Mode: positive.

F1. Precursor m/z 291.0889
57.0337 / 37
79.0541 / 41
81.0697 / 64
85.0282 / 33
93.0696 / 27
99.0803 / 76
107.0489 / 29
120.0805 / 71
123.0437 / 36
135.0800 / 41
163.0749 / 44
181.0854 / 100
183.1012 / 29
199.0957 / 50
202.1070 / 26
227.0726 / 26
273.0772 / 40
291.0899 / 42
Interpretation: Neutral losses: CH2O2 + H2O to 227.0726. Ranked ion formulas (unconfirmed): C14H16N2O3P+ (score 0.68, explains 83%). Top candidate: [M+H]+ of C14H15N2O3P. Assuming C14H16N2O3P+: main product ions: 120.0805 C8H10N+, 93.0696 C7H9+, 81.0697 C6H9+, 79.0541 C6H7+. Retention time: 2.9 min.

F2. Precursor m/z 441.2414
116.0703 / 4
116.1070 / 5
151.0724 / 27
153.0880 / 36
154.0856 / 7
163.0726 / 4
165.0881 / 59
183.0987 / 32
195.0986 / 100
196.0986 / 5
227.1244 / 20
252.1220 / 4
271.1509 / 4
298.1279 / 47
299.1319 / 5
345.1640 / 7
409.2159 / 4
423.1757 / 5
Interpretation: Small ions: 154.0856 C8H12NO2+, 116.1070 C6H14NO+. Retention time: 2.9 min.

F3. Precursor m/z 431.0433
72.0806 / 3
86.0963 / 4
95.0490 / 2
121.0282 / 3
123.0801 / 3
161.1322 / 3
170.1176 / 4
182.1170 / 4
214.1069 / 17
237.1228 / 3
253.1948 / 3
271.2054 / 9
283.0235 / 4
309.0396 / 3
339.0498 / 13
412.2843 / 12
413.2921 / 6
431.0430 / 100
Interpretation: Small ions: 170.1176 C9H16NO2+, 161.1322 C12H17+, 123.0801 C8H11O+, 95.0490 C6H7O+, 86.0963 C5H12N+, 72.0806 C4H10N+. Retention time: 2.9 min.

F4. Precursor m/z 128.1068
55.0544 / 11 [C4H7+ (loss of C3H7NO)]
59.0493 / 81 [C3H7O+ (loss of C4H7N)]
60.0445 / 62 [C2H6NO+ (loss of C5H8)]
69.0698 / 76 [C5H9+ (loss of C2H5NO)]
72.0443 / 58 [C3H6NO+ (loss of C4H8)]
81.0698 / 8 [C6H9+ (loss of CH5NO)]
82.0649 / 20 [C5H8N+ (loss of C2H6O)]
83.0488 / 8 [C5H7O+ (loss of C2H7N)]
83.0853 / 15 [C6H11+ (loss of CH3NO)]
85.0507 / 5
86.0599 / 4 [C4H8NO+ (loss of C3H6)]
86.0962 / 19 [C5H12N+ (loss of C2H2O)]
100.0755 / 6 [C5H10NO+ (loss of C2H4)]
100.1117 / 6 [C6H14N+ (loss of CO)]
101.0595 / 97
110.0597 / 6
111.0440 / 7
128.1067 / 100 [C7H14NO+ (precursor)]
Interpretation: Composition C7H14NO+; not identified further. Possibly formed in the source. Confidence 1.00. Retention time: 3.0 min.

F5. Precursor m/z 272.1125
86.0598 / 2
111.0261 / 5
118.0859 / 3
128.0703 / 11 [C6H10NO2+]
138.0910 / 8 [C8H12NO+]
163.0730 / 2
181.0854 / 2
183.1127 / 2
184.0965 / 9 [C9H14NO3+ (loss of C3H4O3)]
191.1062 / 2
209.0630 / 2
225.1229 / 3
226.1069 / 87 [C11H16NO4+ (loss of CH2O2)]
227.0736 / 2
227.1101 / 6
244.1174 / 100 [C11H18NO5+ (loss of CO)]
245.1208 / 8
272.1128 / 24 [C12H18NO6+ (precursor)]
Interpretation: Best ion formula, uncertain: C12H18NO6+. A better scan would help confirm this. Confidence 0.84. Retention time: 3.0 min.

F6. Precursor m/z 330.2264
81.0698 / 14 [C6H9+]
84.0805 / 9 [C5H10N+]
86.0963 / 26 [C5H12N+]
95.0490 / 9 [C6H7O+]
102.0912 / 74 [C5H12NO+]
108.0805 / 17 [C7H10N+]
116.1068 / 100 [C6H14NO+]
123.1166 / 40 [C9H15+]
150.0909 / 9 [C9H12NO+]
177.0540 / 10 [C10H9O3+]
179.0699 / 10 [C10H11O3+]
206.0633 / 11
252.0685 / 23
266.9662 / 26
284.9759 / 13
290.0995 / 28
298.0742 / 12
330.2266 / 96 [C17H32NO5+ (precursor)]
Interpretation: Best ion formula, uncertain: C17H32NO5+. Confidence 0.70. Retention time: 3.0 min.

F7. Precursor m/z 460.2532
81.0697 / 15 [C6H9+]
84.0806 / 12 [C5H10N+]
89.0595 / 4 [C4H9O2+]
99.0439 / 8 [C5H7O2+]
101.0231 / 8 [C4H5O3+]
102.0911 / 13 [C5H12NO+]
115.0387 / 10 [C5H7O3+]
123.1166 / 49 [C9H15+]
145.0492 / 9 [C6H9O4+]
159.0648 / 21 [C7H11O4+]
176.0915 / 4 [C7H14NO4+]
189.0753 / 18 [C8H13O5+]
216.1226 / 100 [C10H18NO4+]
217.1260 / 6
246.1330 / 95 [C11H20NO5+]
247.1366 / 7
272.1485 / 4 [C13H22NO5+]
460.2530 / 55 [C22H38NO9+ (precursor)]
Interpretation: Likely formula C22H37NO9 ([M+H]+, ion C22H38NO9+). Confidence 0.86. Retention time: 3.0 min.
Candidates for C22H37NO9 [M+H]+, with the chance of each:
COC(=O)CCC(=O)OC1CC(C)(C)N(CCOC(=O)CCC(=O)OCCO)C(C)(C)C1 (in silico) 20%
something else 80%

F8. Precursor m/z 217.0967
72.0443 / 27 [C3H6NO+]
85.0647 / 3
100.0391 / 100 [C4H6NO2+]
111.0802 / 3
118.0649 / 28 [C8H8N+ (loss of C4H5NO2)]
121.0646 / 3
130.0648 / 11 [C9H8N+ (loss of C3H5NO2)]
139.0750 / 5 [C8H11O2+ (loss of C4H2N2)]
157.0755 / 21 [C10H9N2+ (loss of C2H4O2)]
158.0597 / 19 [C10H8NO+ (loss of C2H5NO)]
171.0913 / 5 [C11H11N2+ (loss of CH2O2)]
175.0863 / 56 [C10H11N2O+ (loss of C2H2O)]
176.0899 / 3
176.9715 / 5
177.0540 / 3
189.0543 / 9
199.0857 / 5 [C12H11N2O+ (loss of H2O)]
200.0703 / 4 [C12H10NO2+ (loss of NH3)]
Interpretation: Tentatively N-Acetyl-beta-oxotryptamine, CC(=O)NCC(=O)c1c[nH]c2ccccc12 (C12H12N2O2, [M+H]+). Confidence 0.69. Retention time: 3.0 min.
Candidates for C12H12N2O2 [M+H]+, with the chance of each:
N-Acetyl-beta-oxotryptamine, CC(=O)NCC(=O)c1c[nH]c2ccccc12 69%
N-[(1S)-1-(1H-indol-3-yl)-2-oxoethyl]acetamide, CC(=O)NC(C=O)c1c[nH]c2ccccc12 4%
something else 27%

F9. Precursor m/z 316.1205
86.0598 / 68 [C4H8NO+]
86.0962 / 100 [C5H12N+]
95.0489 / 13 [C6H7O+]
102.0912 / 28 [C5H12NO+]
118.0318 / 13 [C4H8NOS+]
119.0488 / 17 [C8H7O+]
120.0474 / 14 [C4H10NOS+]
123.0802 / 12 [C8H11O+]
132.1016 / 13 [C6H14NO2+]
144.0805 / 29 [C10H10N+]
153.0654 / 14
157.1332 / 84
179.0698 / 28 [C10H11O3+]
185.1282 / 34
250.9998 / 12
269.0101 / 12
274.0155 / 17
283.1071 / 12
Interpretation: Likely formula C14H21NO5S ([M+H]+, ion C14H22NO5S+). Confidence 0.78. Retention time: 3.0 min.

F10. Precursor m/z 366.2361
97.0283 / 7 [C5H5O2+]
100.1119 / 5 [C6H14N+]
126.0522 / 5 [C4H9NNaO2+]
128.1067 / 65 [C7H14NO+]
154.0836 / 14 [C6H13NNaO2+]
156.1016 / 48 [C8H14NO2+]
165.0999 / 4 [C7H14N2NaO+]
181.0850 / 4 [C10H13O3+]
191.0693 / 5 [C11H11O3+]
218.0809 / 6
219.0834 / 6
241.1904 / 15 [C13H25N2O2+]
253.1513 / 6 [C11H22N2NaO3+]
263.1724 / 100 [C13H24N2NaO2+]
264.1753 / 9
281.1834 / 9 [C13H26N2NaO3+ (loss of C4H7NO)]
325.1417 / 4
366.2355 / 37 [C17H33N3NaO4+ (precursor)]
Interpretation: Best ion formula, uncertain: C17H33N3NaO4+. Another ion of the same compound would help confirm this. Confidence 0.66. Retention time: 3.0 min.

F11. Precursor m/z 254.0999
81.0697 / 14 [C6H9+]
99.0438 / 16 [C5H7O2+]
121.0644 / 13 [C8H9O+]
139.0387 / 12 [C7H7O3+]
140.0314 / 23 [C4H7NNaO3+]
149.0595 / 12 [C9H9O2+]
150.0910 / 61 [C9H12NO+]
154.0493 / 11 [C7H8NO3+]
177.0541 / 12 [C10H9O3+ (loss of H8NNaO2)]
180.1000 / 21 [C8H15NNaO2+ (loss of C2H2O3)]
192.1014 / 78
193.0491 / 17
193.0980 / 11
208.0948 / 17 [C9H15NNaO3+ (loss of CH2O2)]
208.1316 / 13
212.1272 / 10
219.1014 / 13
254.1000 / 100 [C10H17NNaO5+ (precursor)]
Interpretation: Likely formula C10H17NO5 ([M+Na]+, ion C10H17NNaO5+). Another ion of the same compound would help confirm this. Confidence 0.73. Retention time: 3.1 min.

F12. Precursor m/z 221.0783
97.0884 / 10
105.0696 / 7 [C8H9+]
117.0697 / 5 [C9H9+]
119.0489 / 7 [C8H7O+]
119.0853 / 5 [C9H11+]
133.0645 / 9 [C9H9O+ (loss of CH5NaO3)]
135.0801 / 10 [C9H11O+ (loss of CH3NaO3)]
151.0746 / 5 [C9H11O2+ (loss of CH3NaO2)]
161.0592 / 13 [C10H9O2+ (loss of H5NaO2)]
162.0909 / 7
163.0748 / 6 [C10H11O2+ (loss of H3NaO2)]
175.0747 / 9
175.1113 / 5
179.0697 / 13 [C10H11O3+ (loss of H3NaO)]
180.1012 / 15
193.0849 / 5
203.0688 / 6
221.0783 / 100 [C10H14NaO4+ (precursor)]
Interpretation: Best ion formula, uncertain: C10H14NaO4+. A better scan would help confirm this. Confidence 0.78. Retention time: 3.1 min.

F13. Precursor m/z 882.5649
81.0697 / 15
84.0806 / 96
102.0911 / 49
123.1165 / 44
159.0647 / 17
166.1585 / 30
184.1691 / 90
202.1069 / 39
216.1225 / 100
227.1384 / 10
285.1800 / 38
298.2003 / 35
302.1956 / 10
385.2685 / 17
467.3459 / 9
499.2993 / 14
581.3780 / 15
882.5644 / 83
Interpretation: Small ions: 166.1585 C11H20N+, 123.1165 C9H15+, 102.0911 C5H12NO+, 84.0806 C5H10N+, 81.0697 C6H9+. Retention time: 3.1 min.

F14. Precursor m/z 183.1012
80.0493 / 11
81.0697 / 6 [C6H9+]
85.0282 / 16 [C4H5O2+ (loss of C6H10O)]
93.0698 / 6 [C7H9+ (loss of C3H6O3)]
95.0853 / 7 [C7H11+ (loss of C3H4O3)]
113.0231 / 31 [C5H5O3+ (loss of C5H10)]
113.9634 / 10
119.0853 / 15 [C9H11+ (loss of CH2O2 + H2O)]
122.0598 / 43
123.0438 / 19 [C7H7O2+ (loss of C3H8O)]
123.0630 / 9
123.0800 / 10 [C8H11O+ (loss of C2H4O2)]
125.0594 / 7 [C7H9O2+ (loss of C3H6O)]
137.0959 / 15 [C9H13O+ (loss of CH2O2)]
139.0751 / 6 [C8H11O2+ (loss of C2H4O)]
147.0801 / 12 [C10H11O+ (loss of 2 H2O)]
165.0906 / 18 [C10H13O2+ (loss of H2O)]
183.1012 / 100 [C10H15O3+ (precursor)]
Interpretation: Likely formula C10H14O3 ([M+H]+, ion C10H15O3+). Confidence 0.75. Retention time: 3.1 min.

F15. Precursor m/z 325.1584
62.0602 / 9 [C2H8NO+]
70.0650 / 7 [C4H8N+]
86.0962 / 22 [C5H12N+]
95.0855 / 3 [C7H11+]
121.0281 / 5 [C7H5O2+]
130.0648 / 3
179.0702 / 3
183.1489 / 7
191.0703 / 4
192.0733 / 8
211.1441 / 4
219.0651 / 4
262.1068 / 9
276.9948 / 3
285.0183 / 17
291.0975 / 5
309.1076 / 4
325.1596 / 100 [C11H22N6NaO4+ (precursor)]
Interpretation: Likely COCN(COC)c1nc(N)nc(N(COC)COC)n1 or a close isomer (C11H22N6O4, [M+Na]+). Another ion of the same compound would help confirm this. Confidence 0.71. Retention time: 3.1 min.

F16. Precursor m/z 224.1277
81.0697 / 30 [C6H9+]
93.0697 / 22 [C7H9+]
113.9635 / 28
119.0853 / 38 [C9H11+]
123.0801 / 27 [C8H11O+]
125.0704 / 20
137.0958 / 23 [C9H13O+ (loss of C3H5NO2)]
141.9583 / 26
147.0802 / 35 [C10H11O+ (loss of C2H7NO2)]
159.9688 / 47
164.1065 / 19 [C10H14NO+ (loss of C2H4O2)]
165.0903 / 48 [C10H13O2+ (loss of C2H5NO)]
182.1171 / 32 [C10H16NO2+ (loss of C2H2O)]
183.0649 / 51
183.1008 / 54 [C10H15O3+ (loss of C2H3N)]
184.0957 / 23 [C9H14NO3+ (loss of C3H4)]
206.0266 / 35
224.1273 / 100 [C12H18NO3+ (precursor)]
Interpretation: Best ion formula, uncertain: C12H18NO3+. Confidence 0.83. Retention time: 3.1 min.

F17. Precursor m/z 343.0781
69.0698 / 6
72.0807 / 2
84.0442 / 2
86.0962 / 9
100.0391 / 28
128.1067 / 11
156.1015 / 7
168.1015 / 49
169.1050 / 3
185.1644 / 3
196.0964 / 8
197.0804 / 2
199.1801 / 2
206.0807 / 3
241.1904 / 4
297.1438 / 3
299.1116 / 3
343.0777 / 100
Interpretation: Small ions: 156.1015 C8H14NO2+, 128.1067 C7H14NO+, 100.0391 C4H6NO2+, 86.0962 C5H12N+, 69.0698 C5H9+. Retention time: 3.1 min.

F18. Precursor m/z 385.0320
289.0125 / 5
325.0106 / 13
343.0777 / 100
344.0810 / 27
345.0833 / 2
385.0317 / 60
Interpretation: Best ion formula, uncertain: C14H16Cl2N2NaO5+. Another ion of the same compound would help confirm this. Much of the strong signal is not assigned to this ion. Retention time: 3.1 min.

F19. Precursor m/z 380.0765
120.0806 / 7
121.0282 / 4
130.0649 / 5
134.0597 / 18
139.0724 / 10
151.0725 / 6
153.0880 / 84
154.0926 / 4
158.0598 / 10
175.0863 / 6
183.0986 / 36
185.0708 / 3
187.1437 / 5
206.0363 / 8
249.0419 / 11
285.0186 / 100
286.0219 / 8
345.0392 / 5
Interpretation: Likely formula C14H16Cl2N2O5 ([M+NH4]+, ion C14H20Cl2N3O5+). Retention time: 3.1 min.

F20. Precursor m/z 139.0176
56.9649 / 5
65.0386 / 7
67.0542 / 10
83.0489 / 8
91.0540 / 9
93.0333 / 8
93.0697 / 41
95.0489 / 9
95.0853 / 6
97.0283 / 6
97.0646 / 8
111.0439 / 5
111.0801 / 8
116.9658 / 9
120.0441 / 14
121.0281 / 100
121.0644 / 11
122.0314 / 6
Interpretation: Small ions: 65.0386 C5H5+. Retention time: 3.1 min.

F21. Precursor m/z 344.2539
69.0698 / 3
72.0807 / 39 [C4H10N+]
86.0962 / 100 [C5H12N+]
87.0995 / 3
128.1067 / 7 [C7H14NO+]
156.1016 / 6 [C8H14NO2+]
169.1051 / 4
183.0648 / 3
185.1644 / 72 [C10H21N2O+]
186.1680 / 4
199.1799 / 3
205.0467 / 6
206.0541 / 4
213.1592 / 36 [C11H21N2O2+]
231.1698 / 10 [C11H23N2O3+]
244.1536 / 4 [C12H22NO4+]
299.1118 / 7
303.0830 / 16
Interpretation: [M+H]+ of C17H33N3O4; a weak lead is Val-Leu-Ile, CCC(C)C(NC(=O)C(CC(C)C)NC(=O)C(N)C(C)C)C(=O)O or something close to it. Confidence 0.51. Retention time: 3.2 min.
Candidates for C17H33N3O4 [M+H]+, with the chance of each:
Val-Ile-Ile, CCC(C)C(NC(=O)C(NC(=O)C(N)C(C)C)C(C)CC)C(=O)O 6%
Val-Ile-Leu, CCC(C)C(NC(=O)C(N)C(C)C)C(=O)NC(CC(C)C)C(=O)O 4%
Val-Leu-Ile, CCC(C)C(NC(=O)C(CC(C)C)NC(=O)C(N)C(C)C)C(=O)O 3%
something else 87%

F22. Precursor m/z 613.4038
81.0697 / 5 [C6H9+]
84.0806 / 14 [C5H10N+]
116.1067 / 100 [C6H14NO+]
117.1101 / 3
123.1165 / 14 [C9H15+]
142.1223 / 5 [C8H16NO+]
159.0649 / 2
166.1586 / 3
198.1848 / 3
202.1069 / 3
216.1225 / 13 [C10H18NO4+]
298.2004 / 9 [C16H28NO4+]
399.2840 / 3
613.4034 / 33 [C32H57N2O9+ (precursor)]
Interpretation: Likely formula C32H56N2O9 ([M+H]+, ion C32H57N2O9+). Confidence 0.78. Retention time: 3.2 min.

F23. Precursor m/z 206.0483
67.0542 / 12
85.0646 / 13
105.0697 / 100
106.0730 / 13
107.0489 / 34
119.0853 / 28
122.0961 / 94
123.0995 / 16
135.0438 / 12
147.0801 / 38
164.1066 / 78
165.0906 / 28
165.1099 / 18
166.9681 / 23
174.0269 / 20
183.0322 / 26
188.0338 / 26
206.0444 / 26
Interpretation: Small ions: 85.0646 C5H9O+, 67.0542 C5H7+. Retention time: 3.2 min.

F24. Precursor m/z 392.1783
57.0700 / 2 [C4H9+]
71.0854 / 4 [C5H11+]
86.0961 / 1 [C5H12N+]
102.0913 / 1
120.0806 / 1
149.0230 / 25 [C8H5O3+]
150.0263 / 3
155.1172 / 1
165.0881 / 2 [C8H14NaO2+]
167.0334 / 3 [C8H7O4+]
177.0999 / 1
178.0494 / 1
195.0971 / 1
200.1388 / 2 [C9H18N3O2+]
220.0571 / 1
294.1151 / 1
374.1677 / 1
392.1779 / 100 [C17H27N3NaO6+ (precursor)]
Interpretation: Likely formula C17H27N3O6 ([M+Na]+, ion C17H27N3NaO6+). Likely class: Carboxylic acids and derivatives. Another ion of the same compound would help confirm this. Confidence 0.80. Retention time: 3.2 min.

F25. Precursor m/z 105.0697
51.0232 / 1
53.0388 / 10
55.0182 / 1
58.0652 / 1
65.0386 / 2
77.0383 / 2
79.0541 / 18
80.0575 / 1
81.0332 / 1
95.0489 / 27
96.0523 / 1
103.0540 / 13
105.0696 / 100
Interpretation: Composition C8H9+; not identified further. Retention time: 3.2 min.

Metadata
Organism or sample type: Alternaria
Mass spectrometer: Q Exactive
Sample: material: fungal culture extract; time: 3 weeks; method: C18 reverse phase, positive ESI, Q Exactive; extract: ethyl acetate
Project: Chemical and Genetic Fungal Diversity
Tags: LCMS, ALTERNARIA
Repository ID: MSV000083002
